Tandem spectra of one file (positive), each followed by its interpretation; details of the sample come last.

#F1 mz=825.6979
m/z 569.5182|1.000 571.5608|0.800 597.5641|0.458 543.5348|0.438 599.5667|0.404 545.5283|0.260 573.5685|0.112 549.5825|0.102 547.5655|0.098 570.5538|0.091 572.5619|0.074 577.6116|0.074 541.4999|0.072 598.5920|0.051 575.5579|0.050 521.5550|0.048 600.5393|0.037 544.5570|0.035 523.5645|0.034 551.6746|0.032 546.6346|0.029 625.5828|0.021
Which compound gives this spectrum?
Composition C51H94NaO6+; not identified further. A better scan would help confirm this. It comes off at 1649 s.

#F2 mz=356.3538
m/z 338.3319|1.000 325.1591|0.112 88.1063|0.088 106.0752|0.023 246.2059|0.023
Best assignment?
Composition C22H46NO2+; not identified further. Some main peaks are unassigned, so the spectrum may be mixed. It comes off at 1665 s.

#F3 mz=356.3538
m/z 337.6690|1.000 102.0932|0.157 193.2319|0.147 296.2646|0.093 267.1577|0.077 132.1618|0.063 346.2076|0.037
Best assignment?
Best ion formula, uncertain: C22H46NO2+. It comes off at 1646 s.

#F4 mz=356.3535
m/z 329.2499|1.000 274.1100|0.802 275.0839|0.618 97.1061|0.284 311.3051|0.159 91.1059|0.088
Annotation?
Composition C22H46NO2+; not identified further. It comes off at 1636 s.

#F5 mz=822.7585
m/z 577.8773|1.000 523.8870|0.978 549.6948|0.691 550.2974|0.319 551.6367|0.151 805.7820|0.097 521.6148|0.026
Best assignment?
Best ion formula, uncertain: C51H100NO6+. A better scan would help confirm this. Some main peaks are unassigned, so the spectrum may be mixed. It comes off at 1665 s.

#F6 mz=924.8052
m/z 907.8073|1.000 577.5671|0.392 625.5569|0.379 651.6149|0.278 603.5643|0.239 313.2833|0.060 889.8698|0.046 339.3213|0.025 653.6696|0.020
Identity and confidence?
Best ion formula, uncertain: C59H106NO6+. It comes off at 1660 s.

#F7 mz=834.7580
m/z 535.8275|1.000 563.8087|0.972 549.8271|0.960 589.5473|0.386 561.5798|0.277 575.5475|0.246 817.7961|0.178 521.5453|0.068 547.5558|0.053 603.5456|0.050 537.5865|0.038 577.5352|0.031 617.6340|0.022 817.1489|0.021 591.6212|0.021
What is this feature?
Best ion formula, uncertain: C52H100NO6+. Some main peaks are unassigned, so the spectrum may be mixed. It comes off at 1651 s.

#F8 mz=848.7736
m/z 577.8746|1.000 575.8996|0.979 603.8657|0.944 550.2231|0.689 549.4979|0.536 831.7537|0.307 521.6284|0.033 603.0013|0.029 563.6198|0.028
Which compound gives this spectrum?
Composition C53H102NO6+; not identified further. Some main peaks are unassigned, so the spectrum may be mixed. It comes off at 1663 s.

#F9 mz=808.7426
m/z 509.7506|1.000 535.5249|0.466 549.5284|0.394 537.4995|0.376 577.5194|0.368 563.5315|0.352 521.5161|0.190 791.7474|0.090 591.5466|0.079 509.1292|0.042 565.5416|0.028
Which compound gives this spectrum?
Best ion formula, uncertain: C50H98NO6+. It comes off at 1646 s.

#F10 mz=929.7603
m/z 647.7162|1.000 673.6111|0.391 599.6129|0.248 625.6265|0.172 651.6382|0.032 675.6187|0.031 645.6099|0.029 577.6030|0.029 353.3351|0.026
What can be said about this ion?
Composition C59H102NaO6+; not identified further. A better scan would help confirm this. It comes off at 1661 s.

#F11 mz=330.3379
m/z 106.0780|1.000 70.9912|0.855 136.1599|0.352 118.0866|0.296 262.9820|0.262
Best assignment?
Composition C20H44NO2+; not identified further. Some main peaks are unassigned, so the spectrum may be mixed. It comes off at 1644 s.

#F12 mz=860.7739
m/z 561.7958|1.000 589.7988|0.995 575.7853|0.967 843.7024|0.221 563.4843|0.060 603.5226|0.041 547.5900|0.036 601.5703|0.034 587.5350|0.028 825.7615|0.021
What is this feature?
Best ion formula, uncertain: C54H102NO6+. A better scan would help confirm this. Some main peaks are unassigned, so the spectrum may be mixed. It comes off at 1653 s.

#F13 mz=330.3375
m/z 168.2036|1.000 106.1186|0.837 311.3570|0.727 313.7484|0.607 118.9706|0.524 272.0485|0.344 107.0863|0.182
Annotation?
Best ion formula, uncertain: C20H44NO2+. Some main peaks are unassigned, so the spectrum may be mixed. It comes off at 1667 s.

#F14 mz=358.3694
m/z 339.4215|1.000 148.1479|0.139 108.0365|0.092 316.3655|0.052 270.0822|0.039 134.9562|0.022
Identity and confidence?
Best ion formula, uncertain: C22H48NO2+. Some main peaks are unassigned, so the spectrum may be mixed. It comes off at 1655 s.

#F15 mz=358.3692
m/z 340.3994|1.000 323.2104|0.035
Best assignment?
Composition C22H48NO2+; not identified further. Some main peaks are unassigned, so the spectrum may be mixed. It comes off at 1644 s.

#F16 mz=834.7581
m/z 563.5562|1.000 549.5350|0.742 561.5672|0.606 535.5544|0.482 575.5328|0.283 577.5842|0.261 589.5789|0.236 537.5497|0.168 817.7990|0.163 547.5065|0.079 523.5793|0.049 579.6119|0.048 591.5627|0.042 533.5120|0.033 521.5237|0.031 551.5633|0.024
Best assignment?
Best ion formula, uncertain: C52H100NO6+. It comes off at 1658 s.

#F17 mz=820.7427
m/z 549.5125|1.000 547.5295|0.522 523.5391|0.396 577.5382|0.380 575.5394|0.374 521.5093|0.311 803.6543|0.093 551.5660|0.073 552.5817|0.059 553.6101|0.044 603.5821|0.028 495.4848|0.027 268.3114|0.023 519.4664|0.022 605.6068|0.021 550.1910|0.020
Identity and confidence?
Best ion formula, uncertain: C51H98NO6+. A better scan would help confirm this. It comes off at 1646 s.

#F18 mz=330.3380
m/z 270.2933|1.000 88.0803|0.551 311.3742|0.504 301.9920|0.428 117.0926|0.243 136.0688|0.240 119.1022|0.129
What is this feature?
Composition C20H44NO2+; not identified further. Some main peaks are unassigned, so the spectrum may be mixed. It comes off at 1655 s.

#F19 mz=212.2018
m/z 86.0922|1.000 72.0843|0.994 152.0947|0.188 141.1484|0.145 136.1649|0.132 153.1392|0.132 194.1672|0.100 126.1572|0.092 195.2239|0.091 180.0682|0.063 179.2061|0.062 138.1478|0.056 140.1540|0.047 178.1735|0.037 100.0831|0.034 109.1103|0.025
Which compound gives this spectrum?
Best ion formula, uncertain: C13H26NO+. A better scan would help confirm this. Some main peaks are unassigned, so the spectrum may be mixed. It comes off at 1659 s.

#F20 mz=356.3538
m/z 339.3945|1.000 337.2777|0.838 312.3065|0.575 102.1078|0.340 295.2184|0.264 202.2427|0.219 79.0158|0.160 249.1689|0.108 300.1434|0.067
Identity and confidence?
Best ion formula, uncertain: C22H46NO2+. Some main peaks are unassigned, so the spectrum may be mixed. It comes off at 1654 s.

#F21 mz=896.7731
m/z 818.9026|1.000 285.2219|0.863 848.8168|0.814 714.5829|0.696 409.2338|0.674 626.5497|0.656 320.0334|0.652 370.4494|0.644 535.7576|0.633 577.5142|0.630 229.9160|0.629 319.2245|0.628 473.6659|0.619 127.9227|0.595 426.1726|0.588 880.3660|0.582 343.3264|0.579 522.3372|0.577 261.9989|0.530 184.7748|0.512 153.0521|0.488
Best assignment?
Best ion formula, uncertain: C57H102NO6+. It comes off at 1643 s.

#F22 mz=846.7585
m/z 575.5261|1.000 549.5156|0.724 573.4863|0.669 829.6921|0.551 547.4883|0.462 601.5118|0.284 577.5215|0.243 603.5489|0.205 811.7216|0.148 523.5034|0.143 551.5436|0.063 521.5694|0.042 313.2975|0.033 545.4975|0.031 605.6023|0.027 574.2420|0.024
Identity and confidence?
Composition C53H100NO6+; not identified further. It comes off at 1648 s.

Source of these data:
Species: Homo sapiens
Acquired on: LTQ Orbitrap Velos
Material: cells
Strain: HEK293T
Time: 48 h
Treatment: viral protein orf9c plasmid
Title: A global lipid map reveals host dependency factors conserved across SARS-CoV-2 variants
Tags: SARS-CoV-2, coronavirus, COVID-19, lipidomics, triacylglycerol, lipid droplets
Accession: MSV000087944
